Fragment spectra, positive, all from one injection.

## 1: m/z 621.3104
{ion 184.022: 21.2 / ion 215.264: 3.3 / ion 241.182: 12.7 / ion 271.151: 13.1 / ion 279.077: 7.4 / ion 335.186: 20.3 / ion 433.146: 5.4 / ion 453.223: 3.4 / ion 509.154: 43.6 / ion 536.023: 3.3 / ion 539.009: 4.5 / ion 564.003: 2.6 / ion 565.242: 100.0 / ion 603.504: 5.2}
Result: Ion formula C33H51O7P2+; adduct and structure open. This scan alone may not settle the call. It comes off at 747 s.

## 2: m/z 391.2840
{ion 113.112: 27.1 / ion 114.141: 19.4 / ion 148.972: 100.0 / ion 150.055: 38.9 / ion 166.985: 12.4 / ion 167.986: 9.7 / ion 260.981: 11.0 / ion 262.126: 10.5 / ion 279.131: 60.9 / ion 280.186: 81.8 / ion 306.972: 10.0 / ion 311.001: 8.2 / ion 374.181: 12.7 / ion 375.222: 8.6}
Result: Tentative composition C24H39O4+. This scan alone may not settle the call. Some main peaks are unassigned, so the spectrum may be mixed. It comes off at 777 s.

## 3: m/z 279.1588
{ion 149.023: 100.0 <C8H5O3+ (C8H18O lost)> / ion 220.971: 3.8 / ion 223.051: 3.0 / ion 261.221: 2.5 / ion 262.182: 2.4}
Result: Ion C16H23O4+, likely [M+H]+ of C16H22O4; structure open. Likely class: Benzene and substituted derivatives. It comes off at 734 s.
Chance of each structure for C16H22O4 [M+H]+: Dibutyl phthalate, CCCCOC(=O)c1ccccc1C(=O)OCCCC 0.30; Diisobutyl phthalate, CC(C)COC(=O)c1ccccc1C(=O)OCC(C)C 0.11; MEHP, CCCCC(CC)COC(=O)c1ccccc1C(=O)O 0.07; Octyl hydrogen phthalate, CCCCCCCCOC(=O)c1ccccc1C(=O)O 0.05; other 0.47

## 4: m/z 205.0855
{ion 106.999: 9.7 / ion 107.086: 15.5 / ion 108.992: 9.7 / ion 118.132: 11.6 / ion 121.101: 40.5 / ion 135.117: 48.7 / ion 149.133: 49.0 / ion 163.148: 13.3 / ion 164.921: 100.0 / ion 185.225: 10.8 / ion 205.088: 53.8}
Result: Tentative composition C12H13O3+. This scan alone may not settle the call. It comes off at 846 s.

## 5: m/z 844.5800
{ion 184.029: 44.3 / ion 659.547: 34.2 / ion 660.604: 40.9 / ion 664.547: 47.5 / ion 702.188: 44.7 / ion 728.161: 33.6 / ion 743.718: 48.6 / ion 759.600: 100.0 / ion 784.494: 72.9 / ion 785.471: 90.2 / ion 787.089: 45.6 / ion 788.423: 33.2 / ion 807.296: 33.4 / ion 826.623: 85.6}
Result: Tentative composition C49H83NO8P+. This scan alone may not settle the call. Some main peaks are unassigned, so the spectrum may be mixed. It comes off at 866 s.

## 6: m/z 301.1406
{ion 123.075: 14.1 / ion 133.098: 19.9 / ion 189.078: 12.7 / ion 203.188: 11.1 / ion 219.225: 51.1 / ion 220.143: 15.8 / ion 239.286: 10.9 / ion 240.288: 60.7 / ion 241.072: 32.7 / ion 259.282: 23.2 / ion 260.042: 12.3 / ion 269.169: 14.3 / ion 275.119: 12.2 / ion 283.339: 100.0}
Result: Tentative composition C16H22NaO4+. This scan alone may not settle the call. Some main peaks are unassigned, so the spectrum may be mixed. It comes off at 827 s.

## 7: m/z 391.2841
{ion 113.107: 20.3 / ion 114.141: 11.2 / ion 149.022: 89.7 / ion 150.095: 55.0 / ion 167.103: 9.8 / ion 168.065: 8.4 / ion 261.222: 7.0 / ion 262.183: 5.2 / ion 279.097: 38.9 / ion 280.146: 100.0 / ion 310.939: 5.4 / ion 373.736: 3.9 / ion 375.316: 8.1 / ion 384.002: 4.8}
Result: Tentative composition C24H39O4+. This scan alone may not settle the call. Some main peaks are unassigned, so the spectrum may be mixed. It comes off at 765 s.

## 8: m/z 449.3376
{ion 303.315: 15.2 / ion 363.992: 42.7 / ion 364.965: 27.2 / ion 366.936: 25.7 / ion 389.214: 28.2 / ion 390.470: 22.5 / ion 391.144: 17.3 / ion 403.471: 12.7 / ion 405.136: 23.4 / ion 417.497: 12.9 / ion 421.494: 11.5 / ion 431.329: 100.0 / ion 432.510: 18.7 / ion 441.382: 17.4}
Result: Tentative composition C26H45N2O4+. This scan alone may not settle the call. Some main peaks are unassigned, so the spectrum may be mixed. It comes off at 776 s.

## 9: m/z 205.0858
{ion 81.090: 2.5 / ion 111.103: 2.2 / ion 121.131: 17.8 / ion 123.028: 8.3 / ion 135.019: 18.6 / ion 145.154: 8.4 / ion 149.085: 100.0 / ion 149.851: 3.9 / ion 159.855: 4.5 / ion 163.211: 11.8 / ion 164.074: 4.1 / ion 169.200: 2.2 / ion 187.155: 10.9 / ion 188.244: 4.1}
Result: Tentative composition C12H13O3+. This scan alone may not settle the call. Some main peaks are unassigned, so the spectrum may be mixed. It comes off at 837 s.

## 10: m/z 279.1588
{ion 149.023: 100.0 <C8H5O3+ (C8H18O lost)> / ion 196.928: 2.8 / ion 220.971: 2.4 / ion 262.178: 3.6}
Result: Ion C16H23O4+, likely [M+H]+ of C16H22O4; structure open. Likely class: Benzene and substituted derivatives. It comes off at 767 s.
Chance of each structure for C16H22O4 [M+H]+: Dibutyl phthalate, CCCCOC(=O)c1ccccc1C(=O)OCCCC 0.30; Diisobutyl phthalate, CC(C)COC(=O)c1ccccc1C(=O)OCC(C)C 0.11; MEHP, CCCCC(CC)COC(=O)c1ccccc1C(=O)O 0.08; Octyl hydrogen phthalate, CCCCCCCCOC(=O)c1ccccc1C(=O)O 0.05; other 0.46

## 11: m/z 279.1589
{ion 149.023: 100.0 <C8H5O3+ (C8H18O lost)> / ion 220.970: 4.8}
Result: Ion C16H23O4+, likely [M+H]+ of C16H22O4; structure open. Likely class: Benzene and substituted derivatives. It comes off at 744 s.
Chance of each structure for C16H22O4 [M+H]+: Dibutyl phthalate, CCCCOC(=O)c1ccccc1C(=O)OCCCC 0.29; Diisobutyl phthalate, CC(C)COC(=O)c1ccccc1C(=O)OCC(C)C 0.06; Octyl hydrogen phthalate, CCCCCCCCOC(=O)c1ccccc1C(=O)O 0.05; other 0.60

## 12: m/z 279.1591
{ion 149.023: 100.0 <C8H5O3+ (C8H18O lost)> / ion 220.972: 2.3 / ion 262.181: 2.5}
Result: Tentative composition C16H23O4+. Likely class: Benzene and substituted derivatives. It comes off at 855 s.
Chance of each structure for C16H22O4 [M+H]+: Dibutyl phthalate, CCCCOC(=O)c1ccccc1C(=O)OCCCC 0.27; Octyl hydrogen phthalate, CCCCCCCCOC(=O)c1ccccc1C(=O)O 0.04; Diisobutyl phthalate, CC(C)COC(=O)c1ccccc1C(=O)OCC(C)C 0.03; other 0.66

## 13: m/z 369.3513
{ion 109.101: 6.4 <C8H13+> / ion 128.954: 15.5 / ion 135.117: 9.7 <C10H15+> / ion 147.117: 12.6 <C11H15+> / ion 149.133: 4.8 <C11H17+> / ion 161.133: 13.8 <C12H17+> / ion 175.148: 6.6 <C13H19+ (C14H26 lost)> / ion 189.164: 4.9 <C14H21+ (C13H24 lost)> / ion 215.179: 4.8 <C16H23+ (C11H22 lost)> / ion 233.226: 4.8 <C17H29+ (C10H16 lost)> / ion 243.211: 6.0 <C18H27+ (C9H18 lost)> / ion 257.226: 4.7 <C19H29+ (C8H16 lost)> / ion 259.242: 6.5 <C19H31+ (C8H14 lost)> / ion 369.351: 100.0 <C27H45+ precursor>}
Result: Tentatively Cholesterol, CC(C)CCCC(C)C1CCC2C3CC=C4CC(O)CCC4(C)C3CCC12C (C27H46O, [M+H-H2O]+). Likely class: Steroids and steroid derivatives. It comes off at 798 s.
Chance of each structure for C27H46O [M+H-H2O]+: Cholesterol, CC(C)CCCC(C)C1CCC2C3CC=C4CC(O)CCC4(C)C3CCC12C 0.61; other 0.39

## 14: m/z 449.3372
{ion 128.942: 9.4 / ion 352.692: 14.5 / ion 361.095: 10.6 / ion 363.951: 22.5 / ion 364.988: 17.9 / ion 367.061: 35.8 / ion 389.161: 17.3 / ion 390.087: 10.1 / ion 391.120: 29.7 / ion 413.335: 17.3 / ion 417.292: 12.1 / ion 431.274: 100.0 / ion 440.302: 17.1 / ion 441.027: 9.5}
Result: Tentative composition C26H45N2O4+. This scan alone may not settle the call. Some main peaks are unassigned, so the spectrum may be mixed. It comes off at 763 s.

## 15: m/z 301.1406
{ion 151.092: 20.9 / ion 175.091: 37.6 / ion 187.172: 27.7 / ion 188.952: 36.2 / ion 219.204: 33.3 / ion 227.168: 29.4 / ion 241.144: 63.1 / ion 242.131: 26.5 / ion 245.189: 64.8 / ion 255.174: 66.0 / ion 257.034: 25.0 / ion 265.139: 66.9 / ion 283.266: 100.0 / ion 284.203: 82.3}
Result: Tentative composition C16H22NaO4+. Some main peaks are unassigned, so the spectrum may be mixed. It comes off at 758 s.

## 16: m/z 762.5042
{ion 120.966: 87.6 / ion 128.954: 5.2 / ion 129.054: 3.3 / ion 184.073: 23.1 <C5H15NO4P+> / ion 195.003: 4.8 / ion 203.179: 6.6 <C15H23+> / ion 269.225: 3.6 / ion 282.280: 23.7 <C18H36NO+> / ion 304.261: 8.3 / ion 361.274: 54.8 <C23H37O3+> / ion 383.256: 72.4 <C18H40O6P+> / ion 402.238: 89.5 / ion 463.216: 3.7 / ion 481.232: 100.0}
Result: Tentative composition C43H73NO8P+. It comes off at 804 s.
Chance of each structure for C43H72NO8P [M+H]+: CCC=CCC=CCC=CCCCCCCCC(=O)NCCOP(=O)(O)OCC(O)COC(=O)CCCC=CCC=CCC=CCC=CCCCCC 0.15; CCC=CCC=CCC=CCC=CCCCCCCC(=O)OCC(O)COP(=O)(O)OCCNC(=O)CCCCCCCC=CCC=CCC=CCC 0.06; CCCCCC=CCC=CCC=CCC=CCCCC(=O)OCC(O)COP(=O)(O)OCCNC(=O)CCCCC=CCC=CCC=CCCCCC 0.05; other 0.74

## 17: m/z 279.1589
{ion 149.023: 100.0 <C8H5O3+ (C8H18O lost)> / ion 220.972: 2.9 / ion 262.180: 3.1}
Result: Ion C16H23O4+, likely [M+H]+ of C16H22O4; structure open. Likely class: Benzene and substituted derivatives. It comes off at 801 s.
Chance of each structure for C16H22O4 [M+H]+: Dibutyl phthalate, CCCCOC(=O)c1ccccc1C(=O)OCCCC 0.30; Diisobutyl phthalate, CC(C)COC(=O)c1ccccc1C(=O)OCC(C)C 0.11; MEHP, CCCCC(CC)COC(=O)c1ccccc1C(=O)O 0.07; Octyl hydrogen phthalate, CCCCCCCCOC(=O)c1ccccc1C(=O)O 0.05; other 0.47

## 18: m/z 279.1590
{ion 149.023: 100.0 <C8H5O3+ (C8H18O lost)> / ion 220.971: 3.8 / ion 262.181: 3.2}
Result: Ion C16H23O4+, likely [M+H]+ of C16H22O4; structure open. Likely class: Benzene and substituted derivatives. It comes off at 778 s.
Chance of each structure for C16H22O4 [M+H]+: Dibutyl phthalate, CCCCOC(=O)c1ccccc1C(=O)OCCCC 0.27; Diisobutyl phthalate, CC(C)COC(=O)c1ccccc1C(=O)OCC(C)C 0.06; Octyl hydrogen phthalate, CCCCCCCCOC(=O)c1ccccc1C(=O)O 0.05; other 0.62

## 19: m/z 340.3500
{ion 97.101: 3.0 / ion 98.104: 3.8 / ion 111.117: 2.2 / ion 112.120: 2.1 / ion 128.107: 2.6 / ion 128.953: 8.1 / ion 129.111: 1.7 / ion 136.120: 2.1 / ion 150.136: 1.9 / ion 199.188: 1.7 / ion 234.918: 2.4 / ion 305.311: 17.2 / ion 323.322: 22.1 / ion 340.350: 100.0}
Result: By mass alone: 128.107 C7H14NO+, 111.117 C8H15+, 97.101 C7H13+. Formula: undetermined. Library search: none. It comes off at 850 s.

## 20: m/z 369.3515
{ion 95.085: 4.6 <C7H11+> / ion 109.101: 5.9 <C8H13+> / ion 128.953: 18.4 / ion 135.117: 9.3 <C10H15+> / ion 147.117: 11.4 <C11H15+> / ion 149.133: 5.3 <C11H17+> / ion 161.132: 13.8 <C12H17+> / ion 175.148: 6.5 <C13H19+ (C14H26 lost)> / ion 189.164: 4.6 <C14H21+ (C13H24 lost)> / ion 215.179: 5.5 <C16H23+ (C11H22 lost)> / ion 233.226: 5.3 <C17H29+ (C10H16 lost)> / ion 243.211: 6.2 <C18H27+ (C9H18 lost)> / ion 259.242: 5.0 <C19H31+ (C8H14 lost)> / ion 369.351: 100.0 <C27H45+ precursor>}
Result: Tentatively Cholesterol, CC(C)CCCC(C)C1CCC2C3CC=C4CC(O)CCC4(C)C3CCC12C (C27H46O, [M+H-H2O]+). Likely class: Steroids and steroid derivatives. It comes off at 782 s.
Chance of each structure for C27H46O [M+H-H2O]+: Cholesterol, CC(C)CCCC(C)C1CCC2C3CC=C4CC(O)CCC4(C)C3CCC12C 0.61; other 0.39

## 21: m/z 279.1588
{ion 149.023: 100.0 <C8H5O3+ (C8H18O lost)> / ion 220.971: 3.7 / ion 231.747: 2.3 / ion 262.181: 2.5}
Result: Ion C16H23O4+, likely [M+H]+ of C16H22O4; structure open. Likely class: Benzene and substituted derivatives. It comes off at 835 s.
Chance of each structure for C16H22O4 [M+H]+: Dibutyl phthalate, CCCCOC(=O)c1ccccc1C(=O)OCCCC 0.30; Diisobutyl phthalate, CC(C)COC(=O)c1ccccc1C(=O)OCC(C)C 0.11; MEHP, CCCCC(CC)COC(=O)c1ccccc1C(=O)O 0.07; Octyl hydrogen phthalate, CCCCCCCCOC(=O)c1ccccc1C(=O)O 0.05; other 0.47

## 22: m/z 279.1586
{ion 95.086: 2.3 / ion 149.023: 100.0 <C8H5O3+ (C8H18O lost)> / ion 262.181: 3.2}
Result: Ion C16H23O4+, likely [M+H]+ of C16H22O4; structure open. Likely class: Benzene and substituted derivatives. It comes off at 869 s.
Chance of each structure for C16H22O4 [M+H]+: Dibutyl phthalate, CCCCOC(=O)c1ccccc1C(=O)OCCCC 0.30; Diisobutyl phthalate, CC(C)COC(=O)c1ccccc1C(=O)OCC(C)C 0.07; Octyl hydrogen phthalate, CCCCCCCCOC(=O)c1ccccc1C(=O)O 0.05; other 0.58

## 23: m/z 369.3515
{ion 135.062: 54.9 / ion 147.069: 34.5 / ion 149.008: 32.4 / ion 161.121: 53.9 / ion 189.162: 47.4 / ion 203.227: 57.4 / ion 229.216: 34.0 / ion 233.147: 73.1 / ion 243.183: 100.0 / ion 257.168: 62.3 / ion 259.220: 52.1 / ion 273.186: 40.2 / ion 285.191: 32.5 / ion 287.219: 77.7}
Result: Ion formula C27H45+; adduct and structure open. This scan alone may not settle the call. Some main peaks are unassigned, so the spectrum may be mixed. It comes off at 783 s.

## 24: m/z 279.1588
{ion 149.023: 100.0 <C8H5O3+ (C8H18O lost)> / ion 262.181: 3.8}
Result: Ion C16H23O4+, likely [M+H]+ of C16H22O4; structure open. Likely class: Benzene and substituted derivatives. This scan alone may not settle the call. It comes off at 812 s.
Chance of each structure for C16H22O4 [M+H]+: Dibutyl phthalate, CCCCOC(=O)c1ccccc1C(=O)OCCCC 0.30; Diisobutyl phthalate, CC(C)COC(=O)c1ccccc1C(=O)OCC(C)C 0.10; MEHP, CCCCC(CC)COC(=O)c1ccccc1C(=O)O 0.07; Octyl hydrogen phthalate, CCCCCCCCOC(=O)c1ccccc1C(=O)O 0.05; other 0.48

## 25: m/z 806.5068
{ion 152.007: 5.0 <C3H3N3NaO3+> / ion 219.174: 4.4 <C15H23O+> / ion 241.156: 3.9 <C15H22NaO+> / ion 370.174: 19.8 <C18H25N3NaO4+> / ion 588.341: 14.6 <C33H47N3NaO5+> / ion 806.508: 100.0 <C48H69N3NaO6+ precursor>}
Result: Tentatively CC(C)Cc1cc(Cn2c(=O)n(Cc3cc(CC(C)C)c(O)c(C(C)(C)C)c3)c(=O)n(Cc3cc(CC(C)C)c(O)c(C(C)(C)C)c3)c2=O)cc(C(C)(C)C)c1O or a related isomer (C48H69N3O6, [M+Na]+). Likely class: Benzene and substituted derivatives. It comes off at 864 s.
Chance of each structure for C48H69N3O6 [M+Na]+: Irganox 3114, CC(C)(C)c1cc(Cn2c(=O)n(Cc3cc(C(C)(C)C)c(O)c(C(C)(C)C)c3)c(=O)n(Cc3cc(C(C)(C)C)c(O)c(C(C)(C)C)c3)c2=O)cc(C(C)(C)C)c1O 0.30; CC(C)Cc1cc(Cn2c(=O)n(Cc3cc(CC(C)C)c(O)c(C(C)(C)C)c3)c(=O)n(Cc3cc(CC(C)C)c(O)c(C(C)(C)C)c3)c2=O)cc(C(C)(C)C)c1O 0.03; other 0.67

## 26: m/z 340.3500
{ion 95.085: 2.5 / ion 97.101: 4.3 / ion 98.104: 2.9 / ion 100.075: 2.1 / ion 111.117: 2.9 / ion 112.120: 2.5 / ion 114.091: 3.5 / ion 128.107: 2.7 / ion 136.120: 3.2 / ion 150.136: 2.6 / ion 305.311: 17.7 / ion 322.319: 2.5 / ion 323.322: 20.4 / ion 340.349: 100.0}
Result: By mass alone: 128.107 C7H14NO+, 114.091 C6H12NO+, 111.117 C8H15+, 100.075 C5H10NO+, 97.101 C7H13+, 95.085 C7H11+. Formula: undetermined. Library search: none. It comes off at 840 s.

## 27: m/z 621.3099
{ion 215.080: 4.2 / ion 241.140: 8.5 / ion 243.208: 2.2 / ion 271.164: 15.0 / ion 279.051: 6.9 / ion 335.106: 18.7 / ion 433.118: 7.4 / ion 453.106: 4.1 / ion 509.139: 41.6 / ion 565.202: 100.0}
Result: Ion formula C33H51O7P2+; adduct and structure open. This scan alone may not settle the call. Some main peaks are unassigned, so the spectrum may be mixed. It comes off at 737 s.

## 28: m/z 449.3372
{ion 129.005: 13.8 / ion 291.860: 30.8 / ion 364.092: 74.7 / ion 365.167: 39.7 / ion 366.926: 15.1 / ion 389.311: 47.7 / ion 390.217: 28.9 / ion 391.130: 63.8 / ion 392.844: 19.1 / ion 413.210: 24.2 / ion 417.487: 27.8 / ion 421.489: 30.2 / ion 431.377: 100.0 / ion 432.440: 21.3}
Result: Tentative composition C26H45N2O4+. This scan alone may not settle the call. Some main peaks are unassigned, so the spectrum may be mixed. It comes off at 810 s.

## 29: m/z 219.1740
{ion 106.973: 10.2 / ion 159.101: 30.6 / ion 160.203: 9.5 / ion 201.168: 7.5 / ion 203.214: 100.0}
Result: Tentative composition C15H23O+. This scan alone may not settle the call. Some main peaks are unassigned, so the spectrum may be mixed. It comes off at 866 s.

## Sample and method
Source: Homo sapiens
Mass spectrometer: LTQ Velos ETD
Material: blood plasma
Clinical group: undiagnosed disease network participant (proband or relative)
Method: LC-MS/MS lipidomics positive mode
Dataset: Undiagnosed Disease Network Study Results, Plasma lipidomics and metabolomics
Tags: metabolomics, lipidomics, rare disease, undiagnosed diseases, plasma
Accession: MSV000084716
